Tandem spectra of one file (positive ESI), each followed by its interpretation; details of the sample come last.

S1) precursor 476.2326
strong (>30%): 297.154 [C12H25O8+] 476.231 [precursor]
medium (5-30%): 298.161
weak (<5%): 89.060 [C4H9O2+]
Assignment: Best ion formula, uncertain: C18H38NO13+. Retention time: 1.5 min.
Possible structures for C18H34O13 [M+NH4]+ (probability): O=C(O)COCCOCCOCCOCCOCCOC1OC(CO)C(O)C(O)C1O (in silico) (0.12); something else (0.88)

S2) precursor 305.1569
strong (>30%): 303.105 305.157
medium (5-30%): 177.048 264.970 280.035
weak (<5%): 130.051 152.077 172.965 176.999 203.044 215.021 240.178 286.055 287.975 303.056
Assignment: Best ion formula, uncertain: C12H26NaO7+. This ion alone may not settle the call. Retention time: 1.5 min.

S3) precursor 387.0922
strong (>30%): 177.054 [C10H9O3+]
medium (5-30%): 145.029 [C9H5O2+] 178.058
Assignment: Tentatively O-Feruloylgalactaric acid, COc1cc(C=CC(=O)OC(C(=O)O)C(O)C(O)C(O)C(=O)O)ccc1O (C16H18O11, [M+H]+). Retention time: 1.5 min.
Possible structures for C16H18O11 [M+H]+ (probability): O-Feruloylgalactaric acid, COc1cc(C=CC(=O)OC(C(=O)O)C(O)C(O)C(O)C(=O)O)ccc1O (0.50); something else (0.50)

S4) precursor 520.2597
strong (>30%): 341.181 [C14H29O9+] 520.263 [precursor]
medium (5-30%): 89.059 [C4H9O2+] 103.038 [C4H7O3+] 147.059 177.110 [C8H17O4+] 342.180 363.158 467.206 [C20H35O12+ loss of 2 H2O + NH3]
weak (<5%): 133.085 [C6H13O3+] 235.118 [C10H19O6+] 295.188 [C17H27O4+]
Assignment: Best ion formula, uncertain: C20H42NO14+. Retention time: 1.6 min.
Possible structures for C20H38O14 [M+NH4]+ (probability): O=C(O)COCCOCCOCCOCCOCCOCCOC1OC(CO)C(O)C(O)C1O (in silico) (0.16); something else (0.84)

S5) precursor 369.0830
strong (>30%): 177.055 [C10H9O3+]
medium (5-30%): 97.065 [C6H9O+] 101.025 117.089 119.051 121.043 128.055 128.986 135.116 138.971 145.027 [C9H5O2+] 146.031 146.054 147.047 151.109 154.110 154.132 155.132 160.988 161.099 171.135 178.064 179.032 [C9H7O4+] 182.049 200.076 207.068 229.003 232.064 249.001 249.250 280.139 306.117 309.008 349.091 350.070 369.088
Assignment: Best ion formula, uncertain: C16H17O10+. A better scan would help confirm this. Retention time: 1.6 min.

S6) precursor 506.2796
strong (>30%): 327.203
medium (5-30%): 89.049 89.063 103.038 [C4H7O3+] 107.078 113.081 121.026 [C7H5O2+] 131.045 133.090 147.046 147.080 [C10H11O+] 163.042 175.042 177.049 193.044 195.073 197.035 237.022 [C7H9O9+] 242.063 [C10H12NO6+] 267.102 [C17H15O3+] 279.023 309.106 316.079 324.174 328.210 [C17H30NO5+] 341.180 [C14H29O9+] 342.188 [C17H28NO6+] 350.119 392.153 396.965 397.162 410.977 411.953 488.217 492.038 499.669
Assignment: The ion is C20H44NO13+. A better scan would help confirm this. Retention time: 1.6 min.

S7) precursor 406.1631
strong (>30%): 145.026 177.053 [C10H9O3+] 259.111 [C19H15O+] 406.166 [precursor]
medium (5-30%): 84.046 87.008 [C3H3O3+] 89.060 94.074 99.074 105.001 105.016 105.034 [C7H5O+] 116.018 117.032 [C8H5O+] 125.006 148.034 149.064 156.082 162.024 174.093 178.059 199.036 205.089 216.070 218.072 233.025 237.001 260.117 261.112 [C15H17O4+] 277.122 [C19H17O2+] 285.036 289.068 313.118 331.127 331.174 358.236
Assignment: Best ion formula, uncertain: C24H24NO5+. A better scan would help confirm this. Retention time: 1.6 min.

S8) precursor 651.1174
strong (>30%): 337.054
medium (5-30%): 129.052 [C4H10NaO3+] 133.090 155.068 [C6H12NaO3+] 195.065 [C10H11O4+] 238.150 257.076 [C13H14NaO4+] 324.117 334.029 338.061 339.052 340.070 419.054 [C17H16NaO11+] 427.014 427.219 487.081 491.575 496.090 649.056
weak (<5%): 105.034 [C7H5O+] 140.044 165.002 [C4H5O7+] 177.056 [C10H9O3+] 217.072 233.018 248.865 253.092 [C9H17O8+] 328.110 373.176 391.062 397.007 439.064 507.097 514.237 529.051
Assignment: Best ion formula, uncertain: C26H28NaO18+. Retention time: 1.6 min.

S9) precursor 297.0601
strong (>30%): 105.033 [C7H5O+]
medium (5-30%): 79.056 122.037 156.101 177.057 195.128 208.019 215.068 231.109 252.057 278.161 295.076
weak (<5%): 232.073
Assignment: Likely formula C13H12O8 ([M+H]+, ion C13H13O8+). A better scan would help confirm this. Retention time: 1.7 min.
Possible structures for C13H12O8 [M+H]+ (probability): 2-(2-benzoyloxy-2-oxoethyl)-2-hydroxybutanedioic acid, O=C(O)CC(O)(CC(=O)OC(=O)c1ccccc1)C(=O)O (0.08); 2-benzoyloxypropane-1,2,3-tricarboxylic acid, O=C(O)CC(CC(=O)O)(OC(=O)c1ccccc1)C(=O)O (0.05); something else (0.87)

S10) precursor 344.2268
strong (>30%): 89.060 [C4H9O2+ from *CCOCCO] 133.086 [C6H13O3+ from *CCOCCOCCO] 177.110 [C8H17O4+ from *CCOCCOCCOCCO] 327.199 [C14H31O8+ loss of NH3]
medium (5-30%): 91.051 99.052 103.037 [C4H7O3+] 105.036 129.071 [C10H9+] 134.089 141.052 147.055 153.957 163.077 164.065 194.128 195.125 205.120 221.146 222.139 223.135 239.155 245.053 265.168 283.080 285.983 300.980 311.076 324.031 325.054 325.156 327.121 328.161 328.205 328.252 329.208
Assignment: [M+NH4]+ of C14H30O8, probably heptaethylene glycol, OCCOCCOCCOCCOCCOCCOCCO. A better scan would help confirm this. Retention time: 1.7 min.
Possible structures for C14H30O8 [M+NH4]+ (probability): heptaethylene glycol, OCCOCCOCCOCCOCCOCCOCCO (0.89); something else (0.11)

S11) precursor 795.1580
strong (>30%): 177.054 [C10H9O3+ feruloyl acylium] 233.024 406.156 409.071
medium (5-30%): 145.029 [C9H5O2+] 162.019 178.058 191.021 199.034 [C10H8NaO3+] 200.043 259.106 259.123 260.110 311.199 379.089 [C14H19O12+] 386.147 407.155 [C17H27O11+] 410.072 411.083 599.612
weak (<5%): 117.892 197.012 219.064 [C12H11O4+] 228.121 229.086 [C14H13O3+] 234.030 264.149 277.038 [C6H13O12+] 355.959 387.189 [C24H28NaO3+] 390.164 411.161 453.038 584.754 655.073
Assignment: [2M+Na]+ of C16H18O11, probably O-Feruloylgalactaric acid, COc1cc(C=CC(=O)OC(C(=O)O)C(O)C(O)C(O)C(=O)O)ccc1O. This ion alone may not settle the call. Retention time: 1.7 min.

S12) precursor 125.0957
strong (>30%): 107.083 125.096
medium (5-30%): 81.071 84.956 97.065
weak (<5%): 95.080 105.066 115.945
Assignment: Best ion formula, uncertain: C8H13O+. Retention time: 1.7 min.

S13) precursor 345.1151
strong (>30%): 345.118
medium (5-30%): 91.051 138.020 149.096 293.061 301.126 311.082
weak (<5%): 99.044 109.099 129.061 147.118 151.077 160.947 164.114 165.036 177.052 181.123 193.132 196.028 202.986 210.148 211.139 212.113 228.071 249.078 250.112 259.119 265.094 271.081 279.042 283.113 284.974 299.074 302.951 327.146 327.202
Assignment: Precursor loses CO2 to 301.126, C2H6O to 299.074. No confident formula. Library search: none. Retention time: 1.8 min.

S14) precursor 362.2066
strong (>30%): 116.071 [C5H10NO2+] 219.147 [C13H19N2O+] 247.141 [C14H19N2O2+]
medium (5-30%): 93.070 [C7H9+] 117.072 120.040 120.083 121.073 135.120 141.042 152.067 [C3H10N3O4+] 154.093 157.058 158.997 163.036 177.033 179.118 [C10H15N2O+] 181.141 190.032 190.964 195.115 [C15H15+] 211.067 215.143 [C15H19O+] 219.035 220.148 229.972 236.945 245.877 248.146 285.091 291.116 303.066 314.087 316.116 345.046 345.195
Assignment: Likely formula C19H27N3O4 ([M+H]+, ion C19H28N3O4+). Retention time: 1.8 min.
Possible structures for C19H27N3O4 [M+H]+ (probability): Phe-Val-Pro, CC(C)C(NC(=O)C(N)Cc1ccccc1)C(=O)N1CCCC1C(=O)O (0.21); Val-Phe-Pro, CC(C)C(N)C(=O)NC(Cc1ccccc1)C(=O)N1CCCC1C(=O)O (0.11); CCCC(NC(=O)C(N)Cc1ccccc1)C(=O)N1CCCC1C(=O)O (in silico) (0.03); CCCC(N)C(=O)NC(Cc1ccccc1)C(=O)N1CCCC1C(=O)O (in silico) (0.03); something else (0.62)

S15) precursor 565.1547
strong (>30%): 283.064 [C9H15O10+] 291.032 [C10H11O10+] 337.065 367.077 [C20H15O7+] 415.091 433.114 [C21H21O10+]
medium (5-30%): 133.085 [C6H13O3+] 161.058 [C10H9O2+] 163.122 177.050 190.997 193.032 [C6H9O7+] 207.058 219.145 222.115 223.098 245.029 [C9H9O8+] 256.075 259.054 267.083 [C13H15O6+] 272.058 274.067 285.122 297.136 313.075 [C10H17O11+] 314.071 316.055 329.046 [C13H13O10+] 335.121 353.103 358.905 383.199 398.103 481.114 [C25H21O10+ loss of CH8O4] 563.249 565.151 [precursor]
Assignment: Best ion formula, uncertain: C26H29O14+. Retention time: 1.8 min.

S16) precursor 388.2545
strong (>30%): 371.230 [C16H35O9+ loss of NH3]
medium (5-30%): 89.059 [C4H9O2+ from *CCOCCO] 133.086 [C6H13O3+ from *CCOCCOCCO] 177.055 [C10H9O3+] 177.114 189.129 207.141 225.148 [C13H21O3+] 372.234 388.257 [precursor]
weak (<5%): 145.028 [C9H5O2+] 221.144 266.044 281.049 283.178
Assignment: [M+NH4]+ of C16H34O9, probably Octaethylene glycol, OCCOCCOCCOCCOCCOCCOCCOCCO. Retention time: 1.8 min.
Possible structures for C16H34O9 [M+NH4]+ (probability): Octaethylene glycol, OCCOCCOCCOCCOCCOCCOCCOCCO (0.77); something else (0.23)

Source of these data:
Sample origin: Citrus sinensis
Acquired on: maXis 4G
Extract: ethanol (100%)
Material: leaf
Study: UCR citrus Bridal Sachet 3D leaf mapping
